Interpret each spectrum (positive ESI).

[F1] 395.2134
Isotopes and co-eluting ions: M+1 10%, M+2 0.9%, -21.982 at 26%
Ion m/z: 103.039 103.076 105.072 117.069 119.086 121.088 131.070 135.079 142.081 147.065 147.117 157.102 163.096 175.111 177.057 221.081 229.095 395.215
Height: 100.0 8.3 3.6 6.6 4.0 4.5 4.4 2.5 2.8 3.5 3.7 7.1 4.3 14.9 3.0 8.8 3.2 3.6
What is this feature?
By mass alone: 157.102 C12H13+, 103.039 C4H7O3+. Ranked ion formulas (unconfirmed): C15H31N4O8+ (score 0.10, explains 93%). RT 2.3 min. Collision energy 15.

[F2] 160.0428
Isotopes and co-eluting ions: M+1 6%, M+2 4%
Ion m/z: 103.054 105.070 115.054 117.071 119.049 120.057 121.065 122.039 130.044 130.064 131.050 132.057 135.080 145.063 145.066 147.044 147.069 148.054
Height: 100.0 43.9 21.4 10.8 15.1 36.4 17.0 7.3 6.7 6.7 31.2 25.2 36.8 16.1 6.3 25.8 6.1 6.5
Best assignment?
Not annotated. RT 2.4 min. Collision energy 15.

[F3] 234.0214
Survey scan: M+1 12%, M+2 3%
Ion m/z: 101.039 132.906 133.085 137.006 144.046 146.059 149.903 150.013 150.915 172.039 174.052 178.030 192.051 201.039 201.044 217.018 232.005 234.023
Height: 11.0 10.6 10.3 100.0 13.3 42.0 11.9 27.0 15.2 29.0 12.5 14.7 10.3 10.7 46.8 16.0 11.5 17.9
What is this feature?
By mass alone: 101.039 C8H5+. RT 1.5 min. Collision energy 15.

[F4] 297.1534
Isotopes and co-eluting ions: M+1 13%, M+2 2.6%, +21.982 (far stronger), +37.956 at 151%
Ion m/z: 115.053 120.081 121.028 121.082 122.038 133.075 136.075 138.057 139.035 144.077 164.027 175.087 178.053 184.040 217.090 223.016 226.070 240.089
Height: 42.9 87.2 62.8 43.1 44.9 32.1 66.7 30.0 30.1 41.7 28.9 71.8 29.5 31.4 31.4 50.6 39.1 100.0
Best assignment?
No annotation. RT 2.1 min. Collision energy 15.

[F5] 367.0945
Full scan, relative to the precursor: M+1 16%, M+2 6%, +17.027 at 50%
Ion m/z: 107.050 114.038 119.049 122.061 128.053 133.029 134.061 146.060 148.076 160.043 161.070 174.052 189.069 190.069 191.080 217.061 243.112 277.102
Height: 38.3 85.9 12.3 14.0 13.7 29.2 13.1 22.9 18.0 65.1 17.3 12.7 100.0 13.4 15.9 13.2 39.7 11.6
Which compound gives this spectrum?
Ion C16H19N2O6S+, likely [M+H]+ of C16H18N2O6S; structure open. RT 0.9 min. Collision energy 15.
Assigned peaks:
- m/z 277.102 C14H17N2O2S+ loss of C2H2O4
- m/z 243.112 C14H15N2O2+ loss of C2H4O4S
- m/z 217.061 C11H9N2O3+ loss of C5H10O3S
- m/z 191.080 C10H11N2O2+ loss of C6H8O4S
- m/z 190.069 C11H12NS+ loss of C5H7NO6
- m/z 161.070 C9H9N2O+
- m/z 160.043 C6H10NO2S+
- m/z 148.076 C9H10NO+
- m/z 146.060 C9H8NO+
- m/z 134.061 C8H8NO+
- m/z 133.029 C8H5O2+
- m/z 128.053 C6H10NS+
- m/z 122.061 C7H8NO+
- m/z 119.049 C8H7O+
- m/z 114.038 C5H8NS+
- m/z 107.050 C7H7O+

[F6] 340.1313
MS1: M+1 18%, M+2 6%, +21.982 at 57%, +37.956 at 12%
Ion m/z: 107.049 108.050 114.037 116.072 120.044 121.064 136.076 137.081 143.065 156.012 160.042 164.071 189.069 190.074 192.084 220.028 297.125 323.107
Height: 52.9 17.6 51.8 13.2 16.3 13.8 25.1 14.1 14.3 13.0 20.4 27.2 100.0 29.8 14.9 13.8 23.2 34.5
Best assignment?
Neutral losses: NH3 to 323.107, HNCO to 297.125. Ranked ion formulas (unconfirmed): C15H22N3O4S+ (score 0.53, explains 84%). If C15H22N3O4S+: fragment formulas: 323.107 C15H19N2O4S+, 297.125 C14H21N2O3S+, 192.084 C11H14NS+, 189.069 C7H13N2O2S+, 164.071 C9H10NO2+, 160.042 C6H10NO2S+, 156.012 C6H6NO2S+, 143.065 C6H11N2S+, 137.081 C5H13O4+, 136.076 C8H10NO+, 120.044 C7H6NO+, 114.037 C5H8NS+, 107.049 C7H7O+. RT 1.0 min. Collision energy 15.

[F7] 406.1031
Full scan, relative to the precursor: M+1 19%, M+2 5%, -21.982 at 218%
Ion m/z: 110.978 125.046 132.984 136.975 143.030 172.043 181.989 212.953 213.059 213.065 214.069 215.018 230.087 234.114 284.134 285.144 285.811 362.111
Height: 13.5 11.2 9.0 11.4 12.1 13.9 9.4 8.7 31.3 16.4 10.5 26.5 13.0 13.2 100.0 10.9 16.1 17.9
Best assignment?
Neutral losses: CO2 to 362.111. RT 0.9 min. Collision energy 15.

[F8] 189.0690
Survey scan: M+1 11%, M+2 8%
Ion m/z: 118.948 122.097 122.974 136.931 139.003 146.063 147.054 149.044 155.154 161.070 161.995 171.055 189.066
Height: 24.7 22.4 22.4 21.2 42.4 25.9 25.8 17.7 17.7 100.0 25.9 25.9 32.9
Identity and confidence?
Neutral losses: HNCO to 146.063. RT 1.1 min. Collision energy 15.

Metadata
Acquired on: Waters SYNAPT G2-S
